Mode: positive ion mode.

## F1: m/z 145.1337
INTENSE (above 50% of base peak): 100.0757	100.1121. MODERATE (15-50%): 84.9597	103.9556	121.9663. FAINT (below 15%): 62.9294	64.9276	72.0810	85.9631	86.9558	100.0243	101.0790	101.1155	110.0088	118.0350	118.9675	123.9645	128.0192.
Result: Ion C7H17N2O+, likely [M+H]+ of C7H16N2O; structure open. Observed at 0.5 min.
Chance of each structure for C7H16N2O [M+H]+: Milacemide, CCCCCNCC(N)=O (0.19) | N-[4-(ethylamino)butyl]formamide, CCNCCCCNC=O (0.08) | not listed (0.73)
Assigned peaks: 72.0810 = C4H10N+ loss of C3H7NO | 100.0757 = C5H10NO+ loss of C2H7N | 100.1121 = C6H14N+ loss of CH3NO

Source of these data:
Mass spectrometer: Q Exactive
Run type: blank
Data set: Mice GI lumen contents
